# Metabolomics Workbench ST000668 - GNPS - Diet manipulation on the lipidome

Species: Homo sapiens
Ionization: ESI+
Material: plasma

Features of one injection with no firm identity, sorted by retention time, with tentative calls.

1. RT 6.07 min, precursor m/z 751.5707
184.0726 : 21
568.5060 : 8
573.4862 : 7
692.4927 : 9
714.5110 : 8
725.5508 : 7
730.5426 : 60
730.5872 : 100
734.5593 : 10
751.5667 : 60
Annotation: Best ion formula, uncertain: C41H81N2NaO6P+. A better scan would help confirm this.

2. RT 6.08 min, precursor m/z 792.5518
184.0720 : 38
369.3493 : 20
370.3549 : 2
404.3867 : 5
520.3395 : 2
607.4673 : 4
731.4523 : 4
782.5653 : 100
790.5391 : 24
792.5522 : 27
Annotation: Best ion formula, uncertain: C45H79NO8P+.

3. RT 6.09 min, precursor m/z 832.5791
184.0723 : 20 [C5H15NO4P+]
599.5027 : 2
621.4824 : 14
745.4752 : 16 [C43H70O8P+]
782.5698 : 1
804.5488 : 92 [C46H79NO8P+]
832.5823 : 100 [C48H83NO8P+ (precursor)]
Annotation: Probably PC 40:7, C48H82NO8P, as [M+H]+.

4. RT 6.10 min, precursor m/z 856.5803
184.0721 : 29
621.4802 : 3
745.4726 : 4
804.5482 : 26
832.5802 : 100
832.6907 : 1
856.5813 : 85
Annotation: Best ion formula, uncertain: C50H83NO8P+.

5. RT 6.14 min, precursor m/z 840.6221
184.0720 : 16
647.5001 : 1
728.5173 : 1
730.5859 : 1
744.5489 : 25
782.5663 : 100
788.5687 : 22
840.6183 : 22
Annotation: Best ion formula, uncertain: C47H88N2O8P+.

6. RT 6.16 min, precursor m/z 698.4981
119.0854 : 17 [C9H11+]
413.3244 : 2
547.3966 : 4
561.3763 : 2
681.4704 : 100 [C42H65O7+]
698.4968 : 43 [C42H68NO7+ (precursor)]
Annotation: Best ion formula, uncertain: C42H68NO7+.
Structure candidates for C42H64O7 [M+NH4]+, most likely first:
- CCCCCCCCCCCCCCCCCC(=O)OCC(O)C1OC(c2ccc(C)c(C)c2)OC2COC(c3ccc(C)c(C)c3)OC21 (0.14)
- not listed (0.86)

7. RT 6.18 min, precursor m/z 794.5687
184.0725 : 23 [C5H15NO4P+]
729.5878 : 17
735.4341 : 1
792.0262 : 1
794.5663 : 100 [C45H81NO8P+ (precursor)]
Annotation: Likely formula C45H80NO8P ([M+H]+, ion C45H81NO8P+). Class: Glycerophospholipids.

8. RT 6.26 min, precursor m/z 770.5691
184.0724 : 17 [C5H15NO4P+]
327.2868 : 2
579.5327 : 100 [C37H71O4+]
580.5360 : 6
581.5385 : 30
751.5472 : 2
753.5511 : 3
768.5603 : 5
770.5661 : 87
Annotation: Likely formula C43H80NO8P ([M+H]+, ion C43H81NO8P+). A better scan would help confirm this.
